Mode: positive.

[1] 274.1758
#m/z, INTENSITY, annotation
72.0806, 999, C4H10N+
171.1492, 97, C9H19N2O+
55.0541, 89, C4H7+
-> [M+H]+ of C12H23N3O4; a weak lead is Val-Val-Gly, CC(C)C(N)C(=O)NC(C(=O)NCC(=O)O)C(C)C or something close to it. (p = 0.60). Elutes at 6.8 min. CE 50.
Possible structures for C12H23N3O4 [M+H]+ (probability): 60% Val-Val-Gly, CC(C)C(N)C(=O)NC(C(=O)NCC(=O)O)C(C)C | 40% not listed

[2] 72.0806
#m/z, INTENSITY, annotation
55.0541, 999, C4H7+
72.0807, 881, precursor
57.0572, 137, 
-> Ion formula C4H10N+; adduct and structure open. (p = 1.00). Elutes at 6.8 min. CE 50.

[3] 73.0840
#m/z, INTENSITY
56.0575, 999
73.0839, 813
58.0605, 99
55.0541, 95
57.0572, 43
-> Ion formula C4H10N+; adduct and structure open. The selected precursor is its M+1 isotope peak. Elutes at 6.8 min. CE 50.

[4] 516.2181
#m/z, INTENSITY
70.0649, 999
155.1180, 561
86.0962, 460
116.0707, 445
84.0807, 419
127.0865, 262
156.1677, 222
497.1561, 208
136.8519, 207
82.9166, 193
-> Fragments with one fitting formula: 155.1180 C8H15N2O+, 127.0865 C6H11N2O+, 116.0707 C5H10NO2+, 86.0962 C5H12N+, 84.0807 C5H10N+, 70.0649 C4H8N+. Candidate ion formulas, none certain: C22H34N3O11+, score 0.12. Elutes at 6.8 min. CE 50.

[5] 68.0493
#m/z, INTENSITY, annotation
68.0494, 999, precursor
41.0385, 40, C3H5+
51.7377, 13, 
65.9054, 11, 
62.9458, 10, 
-> Ion formula C4H6N+; adduct and structure open. (p = 0.95). Elutes at 6.8 min. CE 50.

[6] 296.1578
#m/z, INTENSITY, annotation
296.1581, 999, precursor
98.0213, 271, C2H5NNaO2+
150.0524, 252, C6H9NNaO2+
70.0651, 138, C4H8N+
56.0126, 109, C2H2NO+
-> [M+Na]+ of C12H23N3O4; a weak lead is Val-Val-Gly, CC(C)C(N)C(=O)NC(C(=O)NCC(=O)O)C(C)C or something close to it. This ion alone may not settle the call. (p = 0.54). Elutes at 6.8 min. CE 50.

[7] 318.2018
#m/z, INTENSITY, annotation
70.0650, 999, C4H8N+
221.0919, 169, 
175.0866, 167, 
158.0599, 89, C10H8NO+
72.0807, 88, C4H10N+
86.0964, 64, C5H12N+
-> Tentative composition C14H28N3O5+. The call may need more than this one scan. (p = 0.79) The spectrum may be mixed. Elutes at 6.9 min. CE 50.

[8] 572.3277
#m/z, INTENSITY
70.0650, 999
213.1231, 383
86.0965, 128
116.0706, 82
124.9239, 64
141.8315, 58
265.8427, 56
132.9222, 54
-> Fragments with one fitting formula: 116.0706 C5H10NO2+, 86.0965 C5H12N+, 70.0650 C4H8N+. Elutes at 6.9 min. CE 50.

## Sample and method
Instrument: Thermo Orbitrap Exploris 240
Run type: pooled QC
Run details: material: Bacterial cells
Study: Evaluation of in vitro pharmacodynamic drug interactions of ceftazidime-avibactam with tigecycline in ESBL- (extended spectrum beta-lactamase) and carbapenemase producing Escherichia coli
